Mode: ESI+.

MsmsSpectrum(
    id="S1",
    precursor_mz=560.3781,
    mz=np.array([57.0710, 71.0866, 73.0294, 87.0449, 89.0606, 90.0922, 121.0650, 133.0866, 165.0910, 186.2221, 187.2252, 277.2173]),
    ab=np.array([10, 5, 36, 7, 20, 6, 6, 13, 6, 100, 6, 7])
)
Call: Ion formula probably C29H54NO9+. (p = 0.63). Observed at 15.4 min.
Assigned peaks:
57.0710: C4H9+
71.0866: C5H11+
73.0294: C3H5O2+
87.0449: C4H7O2+
89.0606: C4H9O2+
90.0922: C4H12NO+
121.0650: C8H9O+
133.0866: C6H13O3+
165.0910: C10H13O2+
186.2221: C12H28N+
277.2173: C18H29O2+

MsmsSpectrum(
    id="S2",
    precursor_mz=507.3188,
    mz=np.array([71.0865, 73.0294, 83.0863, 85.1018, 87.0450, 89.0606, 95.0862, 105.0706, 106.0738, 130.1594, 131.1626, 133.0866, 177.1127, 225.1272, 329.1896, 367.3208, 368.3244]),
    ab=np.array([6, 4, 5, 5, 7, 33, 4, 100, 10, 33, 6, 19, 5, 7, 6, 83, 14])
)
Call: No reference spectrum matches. No formula scored well. Small ions: 133.0866 C6H13O3+, 130.1594 C8H20N+, 105.0706 C8H9+, 89.0606 C4H9O2+, 87.0450 C4H7O2+, 83.0863 C6H11+, 71.0865 C5H11+. Observed at 15.5 min.

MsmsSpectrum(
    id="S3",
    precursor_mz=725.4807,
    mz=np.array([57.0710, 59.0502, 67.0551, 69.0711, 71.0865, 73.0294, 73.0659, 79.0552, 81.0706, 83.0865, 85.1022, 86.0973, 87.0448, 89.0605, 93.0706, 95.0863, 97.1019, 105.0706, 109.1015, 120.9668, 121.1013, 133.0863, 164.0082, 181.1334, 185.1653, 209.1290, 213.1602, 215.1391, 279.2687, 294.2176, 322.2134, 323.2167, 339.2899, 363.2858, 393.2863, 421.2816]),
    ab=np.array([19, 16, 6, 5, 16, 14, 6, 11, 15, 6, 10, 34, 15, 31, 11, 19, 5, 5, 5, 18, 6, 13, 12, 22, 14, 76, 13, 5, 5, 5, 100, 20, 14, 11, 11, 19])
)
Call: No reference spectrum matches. No formula scored well. Small ions: 121.1013 C9H13+, 109.1015 C8H13+, 97.1019 C7H13+, 95.0863 C7H11+, 93.0706 C7H9+, 89.0605 C4H9O2+, 87.0448 C4H7O2+, 86.0973 C5H12N+, 85.1022 C6H13+, 83.0865 C6H11+, 81.0706 C6H9+, 79.0552 C6H7+, 73.0659 C4H9O+, 73.0294 C3H5O2+, 71.0865 C5H11+, 67.0551 C5H7+, 59.0502 C3H7O+. Observed at 15.4 min.

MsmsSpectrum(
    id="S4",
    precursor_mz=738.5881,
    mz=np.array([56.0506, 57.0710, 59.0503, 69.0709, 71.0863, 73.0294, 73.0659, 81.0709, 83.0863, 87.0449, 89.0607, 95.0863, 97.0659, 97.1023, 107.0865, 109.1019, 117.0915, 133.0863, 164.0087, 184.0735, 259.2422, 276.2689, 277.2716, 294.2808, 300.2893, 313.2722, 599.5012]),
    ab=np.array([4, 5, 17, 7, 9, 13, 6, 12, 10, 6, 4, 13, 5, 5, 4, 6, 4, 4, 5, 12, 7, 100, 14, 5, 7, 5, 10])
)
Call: Likely the lipid HexCer 37:3;O2 (C43H79NO8, [M+H]+). (p = 0.86). Observed at 15.2 min.
Assigned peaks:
56.0506: C3H6N+
57.0710: C4H9+
59.0503: C3H7O+
69.0709: C5H9+
71.0863: C5H11+
73.0294: C3H5O2+
73.0659: C4H9O+
81.0709: C6H9+
83.0863: C6H11+
87.0449: C4H7O2+
95.0863: C7H11+
97.0659: C6H9O+
97.1023: C7H13+
107.0865: C8H11+
109.1019: C8H13+
117.0915: C6H13O2+
184.0735: C9H12O4+•
259.2422: C19H31+
276.2689: C19H34N+
294.2808: C19H36NO+
300.2893: C18H38NO2+

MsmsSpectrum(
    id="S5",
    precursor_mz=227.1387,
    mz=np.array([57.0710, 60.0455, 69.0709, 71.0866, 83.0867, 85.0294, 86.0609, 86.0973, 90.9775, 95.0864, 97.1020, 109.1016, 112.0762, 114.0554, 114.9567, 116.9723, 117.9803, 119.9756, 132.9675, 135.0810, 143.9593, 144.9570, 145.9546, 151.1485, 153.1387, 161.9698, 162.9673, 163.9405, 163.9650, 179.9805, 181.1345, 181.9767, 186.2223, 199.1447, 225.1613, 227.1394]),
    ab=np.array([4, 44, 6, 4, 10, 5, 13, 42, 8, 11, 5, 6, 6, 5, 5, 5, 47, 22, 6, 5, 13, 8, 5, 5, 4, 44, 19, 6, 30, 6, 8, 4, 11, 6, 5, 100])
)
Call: Ion C11H19N2O3+, likely [M+H]+ of C11H18N2O3; structure open. Observed at 15.4 min.

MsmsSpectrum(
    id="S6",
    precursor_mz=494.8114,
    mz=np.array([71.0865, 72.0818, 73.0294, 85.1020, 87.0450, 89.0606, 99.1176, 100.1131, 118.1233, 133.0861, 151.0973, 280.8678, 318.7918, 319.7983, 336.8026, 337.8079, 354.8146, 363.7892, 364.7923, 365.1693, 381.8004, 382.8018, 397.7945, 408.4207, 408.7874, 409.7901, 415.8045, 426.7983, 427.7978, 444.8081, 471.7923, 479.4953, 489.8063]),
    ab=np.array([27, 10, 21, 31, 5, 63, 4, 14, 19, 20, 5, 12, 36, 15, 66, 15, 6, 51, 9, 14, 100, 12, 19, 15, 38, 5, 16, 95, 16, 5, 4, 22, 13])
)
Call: Likely inorganic or metal-containing ion. (p = 0.80). Observed at 15.3 min.

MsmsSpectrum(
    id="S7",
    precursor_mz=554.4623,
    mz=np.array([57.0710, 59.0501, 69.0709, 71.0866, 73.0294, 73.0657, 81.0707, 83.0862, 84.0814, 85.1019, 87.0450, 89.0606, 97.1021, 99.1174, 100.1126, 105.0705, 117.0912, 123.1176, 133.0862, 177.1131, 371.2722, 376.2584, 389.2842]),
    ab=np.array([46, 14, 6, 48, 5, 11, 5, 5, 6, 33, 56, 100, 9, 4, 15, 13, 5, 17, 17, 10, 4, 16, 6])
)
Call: [M+NH4]+ of C29H60O8; a weak lead is CCCCCCCCCCCCCCCOCCOCCOCCOCCOCCOCCOCCO or something close to it. (p = 0.52). Observed at 15.3 min.
Possible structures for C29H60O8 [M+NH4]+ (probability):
CCCCCCCCCCCCOCC(C)OCC(C)OCC(C)OCCOCCOCCOCCO 19%
CCCCCCCCCCCCCOCC(C)OCC(C)OCCOCCOCCOCCOCCO 5%
CCCCCCCCCCCCOCCOCCOCCOCCOCCOCCOCCOC(C)C 5%
CCCCCCCCCCCCCCCOCCOCCOCCOCCOCCOCCOCCO 4%
none of these 67%
Assigned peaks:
57.0710: C4H9+
59.0501: C3H7O+
69.0709: C5H9+
71.0866: C5H11+
73.0294: C3H5O2+
73.0657: C4H9O+
81.0707: C6H9+
83.0862: C6H11+
85.1019: C6H13+
87.0450: C4H7O2+
97.1021: C7H13+
99.1174: C7H15+
105.0705: C8H9+
117.0912: C6H13O2+
123.1176: C9H15+

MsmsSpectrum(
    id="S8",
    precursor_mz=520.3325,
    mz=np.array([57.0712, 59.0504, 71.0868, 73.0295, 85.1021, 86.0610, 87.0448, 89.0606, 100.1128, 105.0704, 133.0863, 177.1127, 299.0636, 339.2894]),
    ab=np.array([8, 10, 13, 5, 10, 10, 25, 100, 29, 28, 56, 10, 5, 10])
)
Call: Ion formula probably C22H50NO12+. Likely class: Organooxygen compounds. (p = 0.79). Observed at 15.3 min.
Assigned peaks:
73.0295: C3H5O2+
85.1021: C6H13+
87.0448: C4H7O2+
89.0606: C4H9O2+
105.0704: C8H9+
133.0863: C6H13O3+
177.1127: C8H17O4+
339.2894: C21H39O3+

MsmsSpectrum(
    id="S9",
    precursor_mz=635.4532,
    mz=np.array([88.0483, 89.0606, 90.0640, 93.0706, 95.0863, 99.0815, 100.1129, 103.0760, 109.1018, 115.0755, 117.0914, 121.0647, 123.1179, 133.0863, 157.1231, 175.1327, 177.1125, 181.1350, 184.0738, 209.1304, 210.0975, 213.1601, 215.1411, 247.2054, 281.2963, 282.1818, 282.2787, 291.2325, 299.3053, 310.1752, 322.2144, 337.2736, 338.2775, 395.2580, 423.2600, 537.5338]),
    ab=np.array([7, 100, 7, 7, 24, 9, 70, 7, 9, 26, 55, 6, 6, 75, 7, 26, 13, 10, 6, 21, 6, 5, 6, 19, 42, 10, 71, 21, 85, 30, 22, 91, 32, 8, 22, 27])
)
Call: Ion formula probably C33H64NO10+. What was isolated is the M+1 isotope of that ion. (p = 0.63). Observed at 15.3 min.

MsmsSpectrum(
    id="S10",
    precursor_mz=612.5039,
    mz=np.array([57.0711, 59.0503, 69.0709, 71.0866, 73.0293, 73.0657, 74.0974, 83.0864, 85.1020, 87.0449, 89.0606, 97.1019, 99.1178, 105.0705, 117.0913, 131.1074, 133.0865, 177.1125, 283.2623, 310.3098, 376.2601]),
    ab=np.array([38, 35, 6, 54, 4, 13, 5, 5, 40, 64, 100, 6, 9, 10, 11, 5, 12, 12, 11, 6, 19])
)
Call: [M+NH4]+ of C32H66O9; a weak lead is CCCCCCCCCCCCCCCCOCCOCCOCCOCCOCCOCCOCCOCCO or something close to it. (p = 0.52). Observed at 15.4 min.
Possible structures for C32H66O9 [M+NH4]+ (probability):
CCCCCCCCCCCCCCCCOCCOCCOCCOCCOCCOCCOCCOCCO 24%
CCCCCCCCCCCCCCOCC(C)OCC(C)OCCOCCOCCOCCOCCOCCO 8%
CCCCCCCCCCCCCCCOCC(C)OCCOCCOCCOCCOCCOCCOCCO 3%
none of these 65%
Assigned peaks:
59.0503: C3H7O+
69.0709: C5H9+
71.0866: C5H11+
73.0293: C3H5O2+
73.0657: C4H9O+
83.0864: C6H11+
85.1020: C6H13+
87.0449: C4H7O2+
97.1019: C7H13+
99.1178: C7H15+
105.0705: C8H9+
117.0913: C6H13O2+
131.1074: C7H15O2+

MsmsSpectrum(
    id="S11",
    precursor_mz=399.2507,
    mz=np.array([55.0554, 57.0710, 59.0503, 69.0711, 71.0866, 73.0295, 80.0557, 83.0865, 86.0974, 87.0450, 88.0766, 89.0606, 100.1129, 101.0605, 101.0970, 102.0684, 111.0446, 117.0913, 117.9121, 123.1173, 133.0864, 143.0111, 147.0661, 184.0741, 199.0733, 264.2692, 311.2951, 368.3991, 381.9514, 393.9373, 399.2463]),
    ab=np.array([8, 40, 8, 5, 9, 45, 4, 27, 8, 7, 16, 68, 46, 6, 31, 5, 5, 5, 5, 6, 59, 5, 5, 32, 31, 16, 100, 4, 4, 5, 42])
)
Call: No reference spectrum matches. No formula scored well. Small ions: 133.0864 C6H13O3+, 123.1173 C9H15+, 101.0970 C6H13O+, 101.0605 C5H9O2+, 100.1129 C6H14N+, 89.0606 C4H9O2+, 88.0766 C4H10NO+, 87.0450 C4H7O2+, 86.0974 C5H12N+, 83.0865 C6H11+, 73.0295 C3H5O2+, 71.0866 C5H11+. Observed at 15.3 min.

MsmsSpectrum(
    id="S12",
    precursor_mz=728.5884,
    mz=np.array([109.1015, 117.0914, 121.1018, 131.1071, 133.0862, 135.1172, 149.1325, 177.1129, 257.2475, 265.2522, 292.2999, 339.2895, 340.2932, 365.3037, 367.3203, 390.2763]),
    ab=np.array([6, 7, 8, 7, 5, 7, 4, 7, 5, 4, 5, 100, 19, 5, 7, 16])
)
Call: Ion formula probably C38H82NO11+. The call may need more than this one scan. (p = 0.69). Observed at 15.3 min.
Possible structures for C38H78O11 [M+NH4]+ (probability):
CCCCCCCCCCCCCCCCCCOCCOCCOCCOCCOCCOCCOCCOCCOCCOCCO 24%
none of these 76%
Assigned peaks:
109.1015: C8H13+
117.0914: C6H13O2+
121.1018: C9H13+
131.1071: C7H15O2+
135.1172: C10H15+
149.1325: C11H17+
257.2475: C16H33O2+
265.2522: C18H33O+
292.2999: C20H38N+
339.2895: C21H39O3+
367.3203: C23H43O3+
390.2763: C24H38O4+•

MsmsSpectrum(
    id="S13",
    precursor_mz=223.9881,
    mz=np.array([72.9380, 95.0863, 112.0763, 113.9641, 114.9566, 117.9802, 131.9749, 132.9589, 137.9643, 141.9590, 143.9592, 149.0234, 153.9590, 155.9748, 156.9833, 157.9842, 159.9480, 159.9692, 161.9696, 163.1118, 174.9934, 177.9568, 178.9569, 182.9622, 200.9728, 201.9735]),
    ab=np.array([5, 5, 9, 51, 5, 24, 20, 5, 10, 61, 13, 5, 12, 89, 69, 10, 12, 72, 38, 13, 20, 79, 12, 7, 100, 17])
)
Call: Likely inorganic or metal-containing ion. (p = 0.80). Observed at 15.5 min.

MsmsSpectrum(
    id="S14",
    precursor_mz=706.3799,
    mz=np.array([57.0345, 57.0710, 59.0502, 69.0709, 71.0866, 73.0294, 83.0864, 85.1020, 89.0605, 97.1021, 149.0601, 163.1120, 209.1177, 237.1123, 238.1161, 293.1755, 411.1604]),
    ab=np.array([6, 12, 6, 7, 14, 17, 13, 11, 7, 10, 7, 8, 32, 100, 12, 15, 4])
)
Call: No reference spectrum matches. No formula scored well. Small ions: 97.1021 C7H13+, 89.0605 C4H9O2+, 85.1020 C6H13+, 83.0864 C6H11+, 73.0294 C3H5O2+, 71.0866 C5H11+, 69.0709 C5H9+, 59.0502 C3H7O+, 57.0345 C3H5O+. Observed at 15.4 min.

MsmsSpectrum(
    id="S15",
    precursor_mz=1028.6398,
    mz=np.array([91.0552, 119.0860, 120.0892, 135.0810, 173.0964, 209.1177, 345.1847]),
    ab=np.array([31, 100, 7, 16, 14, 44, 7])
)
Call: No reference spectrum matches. No formula scored well. Small ions: 135.0810 C9H11O+, 119.0860 C9H11+, 91.0552 C7H7+. Observed at 15.4 min.

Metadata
Acquired on: Q Exactive
Sample metadata: run type: blank
Project: Fusarium
Accession: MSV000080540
